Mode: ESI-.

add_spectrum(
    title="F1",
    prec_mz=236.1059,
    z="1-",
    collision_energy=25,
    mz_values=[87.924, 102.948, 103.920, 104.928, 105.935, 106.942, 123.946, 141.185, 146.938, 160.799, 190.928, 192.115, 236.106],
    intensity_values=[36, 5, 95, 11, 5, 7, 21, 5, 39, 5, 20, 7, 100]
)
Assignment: Reads as inorganic or metal-containing ion. The spectrum may be mixed. Elutes at 16.5 min.

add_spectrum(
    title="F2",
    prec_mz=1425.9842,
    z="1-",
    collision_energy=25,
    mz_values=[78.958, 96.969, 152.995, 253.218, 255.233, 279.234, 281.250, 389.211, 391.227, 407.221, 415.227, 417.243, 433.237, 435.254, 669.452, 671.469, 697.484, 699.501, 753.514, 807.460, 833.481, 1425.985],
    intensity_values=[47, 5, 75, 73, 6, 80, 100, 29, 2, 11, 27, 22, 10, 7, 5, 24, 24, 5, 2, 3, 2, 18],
    ann=["", "", "C3H6O5P-", "C16H29O2-", "C16H31O2-", "C18H31O2-", "C18H33O2-", "C19H34O6P-", "", "C19H36O7P-", "C21H36O6P-", "C21H38O6P-", "C21H38O7P-", "", "", "", "", "", "", "", "", "C79H143O17P2- precursor"]
)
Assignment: Ion formula probably C79H143O17P2-. Class: Glycerophospholipids. Elutes at 16.5 min.

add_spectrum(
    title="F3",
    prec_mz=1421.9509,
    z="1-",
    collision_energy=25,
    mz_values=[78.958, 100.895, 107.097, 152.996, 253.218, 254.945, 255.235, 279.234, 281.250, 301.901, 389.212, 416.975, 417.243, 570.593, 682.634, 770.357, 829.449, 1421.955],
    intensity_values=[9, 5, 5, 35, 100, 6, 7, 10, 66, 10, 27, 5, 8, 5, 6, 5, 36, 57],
    ann=["", "", "", "", "C16H29O2-", "C3H6NaO8P2-", "", "C18H31O2-", "C18H33O2-", "", "", "", "", "", "", "", "", "C77H140NaO17P2- precursor"]
)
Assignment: Ion formula probably C77H140NaO17P2-. Another ion of the same compound would help confirm this. Elutes at 16.5 min.

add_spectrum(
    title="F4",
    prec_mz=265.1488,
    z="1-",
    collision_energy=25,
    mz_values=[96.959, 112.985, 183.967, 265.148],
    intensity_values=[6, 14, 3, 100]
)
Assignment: Ion formula probably C12H25O4S-. This scan alone may not settle the call. Elutes at 16.6 min.

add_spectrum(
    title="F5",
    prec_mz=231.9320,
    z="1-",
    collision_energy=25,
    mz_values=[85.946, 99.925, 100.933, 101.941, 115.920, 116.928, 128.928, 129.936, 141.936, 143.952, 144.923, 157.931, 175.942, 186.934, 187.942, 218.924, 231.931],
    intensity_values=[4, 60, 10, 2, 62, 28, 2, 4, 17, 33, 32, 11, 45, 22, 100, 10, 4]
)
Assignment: Reads as inorganic or metal-containing ion. Elutes at 16.6 min.

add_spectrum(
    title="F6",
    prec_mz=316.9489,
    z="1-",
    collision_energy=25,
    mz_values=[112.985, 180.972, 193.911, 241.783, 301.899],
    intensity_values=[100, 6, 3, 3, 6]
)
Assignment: Reads as inorganic or metal-containing ion. Elutes at 16.6 min.

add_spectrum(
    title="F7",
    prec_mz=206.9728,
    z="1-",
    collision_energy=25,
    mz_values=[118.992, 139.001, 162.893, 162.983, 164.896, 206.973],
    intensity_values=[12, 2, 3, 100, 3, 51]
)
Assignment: Reads as inorganic or metal-containing ion. Elutes at 16.6 min.

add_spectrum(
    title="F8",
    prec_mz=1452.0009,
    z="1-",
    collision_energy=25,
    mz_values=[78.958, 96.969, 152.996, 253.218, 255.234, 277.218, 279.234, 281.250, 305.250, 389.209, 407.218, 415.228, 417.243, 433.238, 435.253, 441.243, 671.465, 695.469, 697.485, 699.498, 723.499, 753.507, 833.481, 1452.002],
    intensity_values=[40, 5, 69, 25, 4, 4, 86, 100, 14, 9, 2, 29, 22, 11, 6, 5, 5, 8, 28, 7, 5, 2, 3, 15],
    ann=["", "", "C3H6O5P-", "C16H29O2-", "", "C18H29O2-", "C18H31O2-", "C18H33O2-", "C20H33O2-", "", "", "C21H36O6P-", "C21H38O6P-", "C21H38O7P-", "C21H40O7P-", "C23H38O6P-", "", "", "", "", "", "", "", "C81H145O17P2- precursor"]
)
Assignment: Ion formula probably C81H145O17P2-. Elutes at 16.6 min.

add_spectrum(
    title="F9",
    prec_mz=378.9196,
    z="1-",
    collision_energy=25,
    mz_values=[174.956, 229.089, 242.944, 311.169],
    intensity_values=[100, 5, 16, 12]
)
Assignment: Reads as inorganic or metal-containing ion. This scan alone may not settle the call. Elutes at 16.6 min.

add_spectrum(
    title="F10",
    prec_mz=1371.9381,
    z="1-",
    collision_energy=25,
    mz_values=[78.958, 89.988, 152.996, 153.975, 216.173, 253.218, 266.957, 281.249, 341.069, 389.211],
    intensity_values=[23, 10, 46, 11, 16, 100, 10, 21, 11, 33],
    ann=["", "", "C3H6O5P-", "", "", "C16H29O2-", "", "C18H33O2-", "", "C19H34O6P-"]
)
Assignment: Ion formula probably C75H137O17P2-. Elutes at 16.6 min.

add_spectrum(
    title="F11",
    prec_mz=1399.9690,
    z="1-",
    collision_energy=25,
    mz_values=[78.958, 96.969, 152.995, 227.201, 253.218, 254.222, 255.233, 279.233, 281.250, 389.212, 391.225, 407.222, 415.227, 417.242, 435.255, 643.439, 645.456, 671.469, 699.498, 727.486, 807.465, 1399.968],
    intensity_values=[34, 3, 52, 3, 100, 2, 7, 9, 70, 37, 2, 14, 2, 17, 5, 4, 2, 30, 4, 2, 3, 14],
    ann=["", "", "C3H6O5P-", "", "C16H29O2-", "", "C16H31O2-", "", "C18H33O2-", "C19H34O6P-", "", "C19H36O7P-", "", "C21H38O6P-", "C28H35O4-", "", "", "", "", "", "", "C77H141O17P2- precursor"]
)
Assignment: Ion formula probably C77H141O17P2-. This scan alone may not settle the call. Elutes at 16.6 min.

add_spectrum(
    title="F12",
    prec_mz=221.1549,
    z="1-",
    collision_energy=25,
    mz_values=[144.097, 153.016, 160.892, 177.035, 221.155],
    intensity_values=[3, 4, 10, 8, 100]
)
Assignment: The ion is C14H21O2-. May be an in-source fragment. Elutes at 16.6 min.

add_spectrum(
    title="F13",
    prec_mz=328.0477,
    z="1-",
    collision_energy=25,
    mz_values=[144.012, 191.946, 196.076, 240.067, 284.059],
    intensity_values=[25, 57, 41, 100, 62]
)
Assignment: The ion is C16H10NO7-. This scan alone may not settle the call. Elutes at 16.7 min.

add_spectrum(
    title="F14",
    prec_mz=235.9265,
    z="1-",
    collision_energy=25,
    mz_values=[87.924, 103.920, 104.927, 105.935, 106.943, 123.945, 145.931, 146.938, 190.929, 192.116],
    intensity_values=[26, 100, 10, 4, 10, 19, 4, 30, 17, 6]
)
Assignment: Reads as inorganic or metal-containing ion. Elutes at 16.7 min.

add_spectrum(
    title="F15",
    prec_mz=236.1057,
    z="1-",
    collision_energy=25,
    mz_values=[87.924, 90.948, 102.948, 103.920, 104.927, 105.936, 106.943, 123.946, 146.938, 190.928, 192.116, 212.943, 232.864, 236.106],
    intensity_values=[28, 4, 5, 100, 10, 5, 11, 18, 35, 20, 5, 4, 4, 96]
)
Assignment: Reads as inorganic or metal-containing ion. The spectrum may be mixed. Elutes at 16.7 min.

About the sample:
Species: Homo sapiens
Acquired on: ABI Sciex 6600 TripleTOF
Preparation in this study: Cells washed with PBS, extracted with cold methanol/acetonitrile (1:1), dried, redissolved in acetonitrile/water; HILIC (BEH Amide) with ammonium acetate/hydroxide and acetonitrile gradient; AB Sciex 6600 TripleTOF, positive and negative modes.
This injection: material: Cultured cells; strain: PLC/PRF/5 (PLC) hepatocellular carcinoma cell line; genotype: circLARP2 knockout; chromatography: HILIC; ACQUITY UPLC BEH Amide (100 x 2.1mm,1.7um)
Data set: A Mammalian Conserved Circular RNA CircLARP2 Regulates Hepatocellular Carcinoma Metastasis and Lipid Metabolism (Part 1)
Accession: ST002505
